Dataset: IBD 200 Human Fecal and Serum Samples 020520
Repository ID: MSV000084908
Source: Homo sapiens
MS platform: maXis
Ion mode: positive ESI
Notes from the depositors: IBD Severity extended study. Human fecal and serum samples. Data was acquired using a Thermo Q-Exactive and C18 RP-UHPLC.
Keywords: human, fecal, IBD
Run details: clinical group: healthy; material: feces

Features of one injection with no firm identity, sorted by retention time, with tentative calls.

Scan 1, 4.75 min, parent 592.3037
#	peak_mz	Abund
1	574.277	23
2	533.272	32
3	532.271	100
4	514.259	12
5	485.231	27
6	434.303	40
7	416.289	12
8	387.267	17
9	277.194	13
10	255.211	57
Best ion formula, uncertain: C33H42N3O7+. This ion alone may not settle the call. Estimated probability 0.57.
Assigned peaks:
- 255.211 C19H27+
- 532.271 C32H38NO6+

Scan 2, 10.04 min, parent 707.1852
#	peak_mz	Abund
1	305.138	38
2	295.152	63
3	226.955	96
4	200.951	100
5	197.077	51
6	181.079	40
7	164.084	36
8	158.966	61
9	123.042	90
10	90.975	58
Best ion formula, uncertain: C30H36NaO18+. This ion alone may not settle the call. Estimated probability 0.75.
Assigned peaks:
- 197.077 C8H14NaO4+
- 200.951 C2HO11+

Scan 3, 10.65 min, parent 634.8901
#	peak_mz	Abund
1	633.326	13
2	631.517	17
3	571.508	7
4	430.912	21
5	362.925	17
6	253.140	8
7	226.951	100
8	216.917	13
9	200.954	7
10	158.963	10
Likely inorganic or metal-containing ion. This scan alone may not settle the call. Estimated probability 0.68.

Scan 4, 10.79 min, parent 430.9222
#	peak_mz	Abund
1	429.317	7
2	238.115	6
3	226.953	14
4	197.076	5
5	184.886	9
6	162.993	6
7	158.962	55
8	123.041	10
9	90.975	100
Likely inorganic or metal-containing ion. Estimated probability 0.80.

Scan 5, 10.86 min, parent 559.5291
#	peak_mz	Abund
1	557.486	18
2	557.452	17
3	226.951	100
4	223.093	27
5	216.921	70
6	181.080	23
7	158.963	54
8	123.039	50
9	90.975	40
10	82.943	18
Likely inorganic or metal-containing ion. This scan alone may not settle the call. Estimated probability 0.76.

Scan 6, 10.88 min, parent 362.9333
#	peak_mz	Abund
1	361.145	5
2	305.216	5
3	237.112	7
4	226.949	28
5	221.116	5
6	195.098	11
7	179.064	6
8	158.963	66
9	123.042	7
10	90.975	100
Likely inorganic or metal-containing ion. This scan alone may not settle the call. Estimated probability 0.69.

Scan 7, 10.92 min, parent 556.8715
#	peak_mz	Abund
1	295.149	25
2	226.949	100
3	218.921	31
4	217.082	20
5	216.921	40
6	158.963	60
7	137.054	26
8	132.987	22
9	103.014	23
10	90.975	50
Likely inorganic or metal-containing ion. This scan alone may not settle the call. Estimated probability 0.71.

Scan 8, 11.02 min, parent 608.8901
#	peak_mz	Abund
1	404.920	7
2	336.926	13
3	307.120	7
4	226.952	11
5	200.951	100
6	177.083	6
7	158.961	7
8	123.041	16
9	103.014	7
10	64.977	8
Likely inorganic or metal-containing ion. This scan alone may not settle the call. Estimated probability 0.76.
